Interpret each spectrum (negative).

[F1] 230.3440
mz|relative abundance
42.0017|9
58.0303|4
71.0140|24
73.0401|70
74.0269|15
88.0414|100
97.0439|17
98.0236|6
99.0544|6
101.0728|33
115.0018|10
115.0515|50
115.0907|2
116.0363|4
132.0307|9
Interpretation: No formula scored well. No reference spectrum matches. Observed at 6.7 min.

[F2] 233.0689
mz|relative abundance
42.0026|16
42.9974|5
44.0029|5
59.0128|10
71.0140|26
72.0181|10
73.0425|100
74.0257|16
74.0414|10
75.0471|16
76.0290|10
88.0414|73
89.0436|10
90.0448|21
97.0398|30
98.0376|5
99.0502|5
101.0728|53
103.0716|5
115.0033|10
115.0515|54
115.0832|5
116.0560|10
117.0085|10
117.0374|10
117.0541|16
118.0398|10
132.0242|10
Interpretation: Best ion formula, uncertain: C8H11N2O6-. The selected precursor is its M+2 isotope peak. Observed at 6.7 min.

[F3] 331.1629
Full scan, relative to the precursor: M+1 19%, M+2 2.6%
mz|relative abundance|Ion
42.0007|5|
58.0292|8|C2H4NO-
72.0074|5|
78.9579|41|
84.0068|5|
87.0579|5|
93.0468|5|C5H5N2-
96.9692|8|
98.0236|11|
109.0401|8|C5H5N2O-
113.0392|5|C9H5-
114.0229|13|
115.0500|5|C4H7N2O2-
116.0332|5|
128.0330|5|
145.0988|90|C6H13N2O2-
146.0432|8|
152.9927|17|
154.0652|36|C11H8N-
155.0469|13|C6H7N2O3-
158.1327|55|
171.0060|42|C5H3N2O5-
184.1084|8|C8H14N3O2-
202.1167|50|
213.0131|16|
215.1512|100|C9H19N4O2-
257.1647|13|
301.1499|47|C12H21N4O5-
Interpretation: Ion C13H23N4O6-, likely [M-H]- of C13H24N4O6; structure open. Class: Polypeptides. Observed at 6.8 min.
Candidates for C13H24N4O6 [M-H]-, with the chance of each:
- CC(=O)NCC(=O)NC(CO)C(=O)NC(CCCCN)C(=O)O (in silico): 0.05
- CC(=O)NC(CO)C(=O)NCC(=O)NC(CCCCN)C(=O)O (in silico): 0.05
- not listed: 0.90

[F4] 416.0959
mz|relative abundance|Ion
59.0128|33|
115.0002|33|
115.0560|33|
145.0548|33|
145.1005|67|
146.0516|67|
151.0868|33|C8H11N2O-
154.0634|33|
168.0258|33|
187.0697|33|
227.1167|33|
257.1443|33|
261.0663|100|
261.0845|67|C11H12F3N2O2-
269.0246|33|
301.1425|100|
331.0374|33|
331.1524|33|
386.1754|33|
Interpretation: Ion C13H17F3N3O9-, likely [M+CF3COO]- of C11H17N3O7; structure open. This ion alone may not settle the call. Observed at 6.8 min.

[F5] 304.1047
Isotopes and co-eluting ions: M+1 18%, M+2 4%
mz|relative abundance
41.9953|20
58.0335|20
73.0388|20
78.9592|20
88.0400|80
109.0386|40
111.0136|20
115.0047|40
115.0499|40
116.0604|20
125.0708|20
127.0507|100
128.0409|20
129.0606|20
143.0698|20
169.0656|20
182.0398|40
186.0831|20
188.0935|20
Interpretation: Small ions: 115.0047 C4H3O4-, 88.0400 C3H6NO2-. No formula scored well. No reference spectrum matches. Observed at 6.9 min.

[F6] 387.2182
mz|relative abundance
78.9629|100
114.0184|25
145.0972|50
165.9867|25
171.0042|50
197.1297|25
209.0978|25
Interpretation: Best ion formula, uncertain: C23H31O5-. Some main peaks are unassigned, so the spectrum may be mixed. The spectrum may be mixed. Observed at 6.9 min.

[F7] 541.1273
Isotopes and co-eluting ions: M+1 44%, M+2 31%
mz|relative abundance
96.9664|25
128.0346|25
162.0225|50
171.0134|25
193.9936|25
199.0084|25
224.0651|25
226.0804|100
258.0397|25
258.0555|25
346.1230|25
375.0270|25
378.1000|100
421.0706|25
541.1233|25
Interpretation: Tentative formulas, best first: C18H29N4O11S2- (100% of fragment height). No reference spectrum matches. Observed at 6.9 min.

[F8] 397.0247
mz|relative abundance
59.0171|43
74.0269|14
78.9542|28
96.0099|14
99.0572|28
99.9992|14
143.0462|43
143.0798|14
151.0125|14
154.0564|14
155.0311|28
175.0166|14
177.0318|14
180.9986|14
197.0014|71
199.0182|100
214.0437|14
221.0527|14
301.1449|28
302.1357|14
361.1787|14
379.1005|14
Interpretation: Small ions: 99.0572 C4H7N2O-, 96.0099 C4H2NO2-. No formula scored well. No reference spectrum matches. Observed at 6.9 min.

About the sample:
Source: Homo sapiens
Acquired on: ABI Sciex 6600 TripleTOF
Sample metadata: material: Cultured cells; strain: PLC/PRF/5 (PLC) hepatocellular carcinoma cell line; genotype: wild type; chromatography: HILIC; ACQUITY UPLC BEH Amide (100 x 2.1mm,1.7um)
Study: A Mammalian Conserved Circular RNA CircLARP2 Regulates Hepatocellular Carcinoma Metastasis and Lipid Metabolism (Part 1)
